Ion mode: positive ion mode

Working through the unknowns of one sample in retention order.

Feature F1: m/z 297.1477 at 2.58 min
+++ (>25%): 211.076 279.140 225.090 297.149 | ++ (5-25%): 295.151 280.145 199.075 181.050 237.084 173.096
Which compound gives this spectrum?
Tentative composition C19H21O3+.

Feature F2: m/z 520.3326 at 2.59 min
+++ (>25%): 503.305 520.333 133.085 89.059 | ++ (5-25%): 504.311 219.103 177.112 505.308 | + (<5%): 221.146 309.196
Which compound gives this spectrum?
Mass differences fit NH3 to 503.305. Main product ions: 503.305 C22H47O12+, 177.112 C8H17O4+, 89.059 C4H9O2+. [M+NH4]+ of C22H46O12, probably undecaethylene glycol, OCCOCCOCCOCCOCCOCCOCCOCCOCCOCCOCCO. Class: Organooxygen compounds.
Ranked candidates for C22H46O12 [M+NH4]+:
- undecaethylene glycol, OCCOCCOCCOCCOCCOCCOCCOCCOCCOCCOCCO: 0.84
- none of these: 0.16

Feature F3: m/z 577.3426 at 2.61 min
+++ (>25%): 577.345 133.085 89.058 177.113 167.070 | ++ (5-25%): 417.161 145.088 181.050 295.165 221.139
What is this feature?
Tentative composition C25H53O14+. A better scan would help confirm this.

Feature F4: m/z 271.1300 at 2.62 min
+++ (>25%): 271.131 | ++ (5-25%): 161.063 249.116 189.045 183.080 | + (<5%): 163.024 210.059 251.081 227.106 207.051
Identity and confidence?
Tentative composition C15H20NaO3+.

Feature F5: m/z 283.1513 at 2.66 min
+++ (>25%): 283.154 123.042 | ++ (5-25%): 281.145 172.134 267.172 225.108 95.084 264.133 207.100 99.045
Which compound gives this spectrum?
Formula: undetermined. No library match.

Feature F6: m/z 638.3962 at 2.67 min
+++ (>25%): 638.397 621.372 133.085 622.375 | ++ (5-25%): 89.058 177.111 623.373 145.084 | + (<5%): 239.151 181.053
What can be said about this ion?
Tentative composition C27H60NO15+. Another ion of the same compound would help confirm this.

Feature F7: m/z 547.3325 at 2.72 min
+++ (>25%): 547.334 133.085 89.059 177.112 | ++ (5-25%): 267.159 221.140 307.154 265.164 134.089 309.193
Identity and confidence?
[M+H]+ of C24H50O13; best candidate, uncertain: dodecaethylene glycol, OCCOCCOCCOCCOCCOCCOCCOCCOCCOCCOCCOCCO. A better scan would help confirm this.
Ranked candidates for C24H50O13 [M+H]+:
- dodecaethylene glycol, OCCOCCOCCOCCOCCOCCOCCOCCOCCOCCOCCOCCO: 0.63
- none of these: 0.37

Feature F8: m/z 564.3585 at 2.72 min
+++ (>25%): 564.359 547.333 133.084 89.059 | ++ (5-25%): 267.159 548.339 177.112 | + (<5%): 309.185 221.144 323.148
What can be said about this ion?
Mass differences fit NH3 to 547.333. Fragments: 547.333 C24H51O13+, 89.059 C4H9O2+. [M+NH4]+ of C24H50O13, probably dodecaethylene glycol, OCCOCCOCCOCCOCCOCCOCCOCCOCCOCCOCCOCCO. Class: Organooxygen compounds.
Ranked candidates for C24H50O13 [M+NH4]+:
- dodecaethylene glycol, OCCOCCOCCOCCOCCOCCOCCOCCOCCOCCOCCOCCO: 0.83
- none of these: 0.17

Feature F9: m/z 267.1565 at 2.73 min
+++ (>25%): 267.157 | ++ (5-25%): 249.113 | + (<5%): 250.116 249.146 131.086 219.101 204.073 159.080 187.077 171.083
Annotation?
Mass differences fit H2O to 249.146. Tentative composition C13H24NaO4+. A better scan would help confirm this.

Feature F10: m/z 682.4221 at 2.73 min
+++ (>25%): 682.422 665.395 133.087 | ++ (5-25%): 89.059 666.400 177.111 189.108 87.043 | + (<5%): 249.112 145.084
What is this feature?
Mass differences fit NH3 to 665.395. Tentative composition C29H64NO16+. Another ion of the same compound would help confirm this.

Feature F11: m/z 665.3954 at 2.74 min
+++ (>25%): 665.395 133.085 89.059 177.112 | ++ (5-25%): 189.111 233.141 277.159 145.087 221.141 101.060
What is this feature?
Tentative composition C29H61O16+. Another ion of the same compound would help confirm this.

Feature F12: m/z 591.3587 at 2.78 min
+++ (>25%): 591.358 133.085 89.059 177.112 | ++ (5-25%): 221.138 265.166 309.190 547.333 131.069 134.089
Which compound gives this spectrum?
[M+H]+ of C26H54O14, probably HO-PEG13-OH, OCCOCCOCCOCCOCCOCCOCCOCCOCCOCCOCCOCCOCCO. A better scan would help confirm this.
Ranked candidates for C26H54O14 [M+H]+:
- HO-PEG13-OH, OCCOCCOCCOCCOCCOCCOCCOCCOCCOCCOCCOCCOCCO: 0.78
- none of these: 0.22

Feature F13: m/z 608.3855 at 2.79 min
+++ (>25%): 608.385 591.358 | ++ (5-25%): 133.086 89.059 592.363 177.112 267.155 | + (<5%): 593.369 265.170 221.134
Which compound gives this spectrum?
Mass differences fit NH3 to 591.358. HO-PEG13-OH, OCCOCCOCCOCCOCCOCCOCCOCCOCCOCCOCCOCCOCCO; C26H54O14, [M+NH4]+. No standard was run. A better scan would help confirm this.
Ranked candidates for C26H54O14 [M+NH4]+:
- HO-PEG13-OH, OCCOCCOCCOCCOCCOCCOCCOCCOCCOCCOCCOCCOCCO: 0.93
- none of these: 0.07

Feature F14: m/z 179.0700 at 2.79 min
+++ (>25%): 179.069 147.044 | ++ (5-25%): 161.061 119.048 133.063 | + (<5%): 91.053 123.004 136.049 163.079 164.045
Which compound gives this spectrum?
Mass differences fit CH4O to 147.044, C2H4O2 to 119.048. [M+H]+ of C10H10O3; best candidate, uncertain: Coniferyl aldehyde, COc1cc(C=CC=O)ccc1O. A better scan would help confirm this.
Ranked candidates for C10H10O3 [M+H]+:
- Coniferyl aldehyde, COc1cc(C=CC=O)ccc1O: 0.67
- 3-(3-hydroxy-4-methoxyphenyl)prop-2-enal, COc1ccc(C=CC=O)cc1O: 0.04
- none of these: 0.29

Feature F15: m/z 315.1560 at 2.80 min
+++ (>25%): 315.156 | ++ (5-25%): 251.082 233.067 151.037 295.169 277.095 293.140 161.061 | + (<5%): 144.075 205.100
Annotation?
Tentative composition C17H24NaO4+. A better scan would help confirm this.

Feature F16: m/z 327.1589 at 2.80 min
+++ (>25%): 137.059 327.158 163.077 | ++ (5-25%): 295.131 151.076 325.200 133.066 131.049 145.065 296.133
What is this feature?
Mass differences fit CH4O to 295.131. Ion formula C20H23O4+; adduct and structure open. A better scan would help confirm this.
Ranked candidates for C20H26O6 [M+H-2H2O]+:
- Secoisolariciresinol, COc1cc(CC(CO)C(CO)Cc2ccc(O)c(OC)c2)ccc1O: 0.30
- none of these: 0.70

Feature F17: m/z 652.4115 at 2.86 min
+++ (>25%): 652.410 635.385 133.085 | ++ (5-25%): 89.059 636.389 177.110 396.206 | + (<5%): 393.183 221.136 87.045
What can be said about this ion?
Mass differences fit NH3 to 635.385. Ion formula C28H62NO15+; adduct and structure open. A better scan would help confirm this.

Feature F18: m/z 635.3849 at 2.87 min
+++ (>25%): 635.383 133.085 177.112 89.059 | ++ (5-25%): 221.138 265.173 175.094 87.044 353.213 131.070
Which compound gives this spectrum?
[M+H]+ of C28H58O15, probably HO-PEG14-OH, OCCOCCOCCOCCOCCOCCOCCOCCOCCOCCOCCOCCOCCOCCO. A better scan would help confirm this.
Ranked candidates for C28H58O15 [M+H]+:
- HO-PEG14-OH, OCCOCCOCCOCCOCCOCCOCCOCCOCCOCCOCCOCCOCCOCCO: 0.78
- none of these: 0.22

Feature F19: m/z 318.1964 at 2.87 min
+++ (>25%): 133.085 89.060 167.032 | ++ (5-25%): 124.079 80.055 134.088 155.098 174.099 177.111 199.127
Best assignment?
Formula: undetermined. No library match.

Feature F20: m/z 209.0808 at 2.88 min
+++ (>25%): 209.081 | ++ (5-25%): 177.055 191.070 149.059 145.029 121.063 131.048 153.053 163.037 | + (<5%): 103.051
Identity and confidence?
Mass differences fit H2O to 191.070, CH4O to 177.055, C2H4O2 to 149.059. [M+H]+ of C11H12O4; best candidate, uncertain: Sinapaldehyde, COc1cc(C=CC=O)cc(OC)c1O.
Ranked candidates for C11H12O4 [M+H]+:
- Sinapaldehyde, COc1cc(C=CC=O)cc(OC)c1O: 0.62
- 6,8-dimethoxy-2H-chromen-7-ol, COc1cc2c(c(OC)c1O)OCC=C2: 0.05
- C=CCC1=CC(=O)C(OC)=C(OC)C1=O (in silico): 0.03
- none of these: 0.30

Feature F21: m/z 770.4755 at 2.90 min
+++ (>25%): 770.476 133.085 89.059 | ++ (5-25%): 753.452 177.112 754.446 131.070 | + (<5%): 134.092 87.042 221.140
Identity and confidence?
Fragments with one fitting formula: 131.070 C6H11O3+, 89.059 C4H9O2+. Formula: undetermined. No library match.

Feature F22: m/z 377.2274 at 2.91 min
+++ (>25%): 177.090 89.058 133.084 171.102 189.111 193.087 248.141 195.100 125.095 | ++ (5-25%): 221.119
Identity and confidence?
Formula: undetermined. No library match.

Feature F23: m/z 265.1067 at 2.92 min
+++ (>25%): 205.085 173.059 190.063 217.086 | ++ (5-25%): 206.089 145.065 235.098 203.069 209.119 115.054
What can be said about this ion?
Mass differences fit C2H4O2 to 205.085. Ion formula C14H17O5+; adduct and structure open. A better scan would help confirm this.

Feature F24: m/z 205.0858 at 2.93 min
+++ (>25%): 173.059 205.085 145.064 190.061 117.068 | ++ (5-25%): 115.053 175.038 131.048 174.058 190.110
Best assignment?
Mass differences fit CH4O to 173.059, C2H4O2 to 145.064. Ion formula C12H13O3+; adduct and structure open. A better scan would help confirm this.

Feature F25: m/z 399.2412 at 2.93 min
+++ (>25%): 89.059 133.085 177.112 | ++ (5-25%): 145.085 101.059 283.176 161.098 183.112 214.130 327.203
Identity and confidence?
Fragments with one fitting formula: 89.059 C4H9O2+. Formula: undetermined. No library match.

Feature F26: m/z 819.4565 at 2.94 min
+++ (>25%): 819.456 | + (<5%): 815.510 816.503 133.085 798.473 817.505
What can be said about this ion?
Tentative composition C35H72NaO19+. Another ion of the same compound would help confirm this.

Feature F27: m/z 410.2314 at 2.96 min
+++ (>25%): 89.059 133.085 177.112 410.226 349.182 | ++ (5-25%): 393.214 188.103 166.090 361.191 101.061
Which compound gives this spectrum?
Fragments with one fitting formula: 89.059 C4H9O2+. Formula: undetermined. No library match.

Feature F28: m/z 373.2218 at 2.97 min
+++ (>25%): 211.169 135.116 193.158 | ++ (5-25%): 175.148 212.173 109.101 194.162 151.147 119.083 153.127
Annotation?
Mass differences fit C6H10O5 to 211.169, C6H12O6 to 193.158. Fragments: 211.169 C13H23O2+, 135.116 C10H15+. [M+H]+ of C19H32O7; a weak lead is CC1=C(CCC(C)OC2OC(CO)C(O)C(O)C2O)C(C)(C)CC(=O)C1 or something close to it. Class: Fatty Acyls.
Ranked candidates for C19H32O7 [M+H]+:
- CC1=C(CCC(C)OC2OC(CO)C(O)C(O)C2O)C(C)(C)CC(=O)C1: 0.55
- none of these: 0.45

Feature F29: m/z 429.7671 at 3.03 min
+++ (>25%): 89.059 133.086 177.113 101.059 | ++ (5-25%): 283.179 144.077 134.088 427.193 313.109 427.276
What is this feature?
Fragments with one fitting formula: 133.086 C6H13O3+, 89.059 C4H9O2+. Formula: undetermined. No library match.

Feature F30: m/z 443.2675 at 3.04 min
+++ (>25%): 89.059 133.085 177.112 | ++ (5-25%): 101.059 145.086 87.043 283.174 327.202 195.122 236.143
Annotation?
Fragments with one fitting formula: 145.086 C7H13O3+, 89.059 C4H9O2+, 87.043 C4H7O2+. Formula: undetermined. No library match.

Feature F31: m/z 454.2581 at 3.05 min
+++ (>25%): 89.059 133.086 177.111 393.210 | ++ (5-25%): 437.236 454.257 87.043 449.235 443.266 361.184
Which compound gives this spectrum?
Fragments with one fitting formula: 133.086 C6H13O3+, 89.059 C4H9O2+. Formula: undetermined. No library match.

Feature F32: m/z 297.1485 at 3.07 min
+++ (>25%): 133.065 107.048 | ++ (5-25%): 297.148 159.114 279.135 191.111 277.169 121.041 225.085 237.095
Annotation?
Likely formula C19H20O3 ([M+H]+, ion C19H21O3+).

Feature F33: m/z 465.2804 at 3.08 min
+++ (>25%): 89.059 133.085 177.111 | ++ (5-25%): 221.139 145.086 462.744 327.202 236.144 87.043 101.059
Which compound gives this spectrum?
Fragments with one fitting formula: 145.086 C7H13O3+, 89.059 C4H9O2+, 87.043 C4H7O2+. Formula: undetermined. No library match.

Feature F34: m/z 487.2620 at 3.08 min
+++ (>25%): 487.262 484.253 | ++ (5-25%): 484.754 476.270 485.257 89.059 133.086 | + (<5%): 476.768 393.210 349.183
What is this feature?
Fragments with one fitting formula: 133.086 C6H13O3+, 89.059 C4H9O2+. Formula: undetermined. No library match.
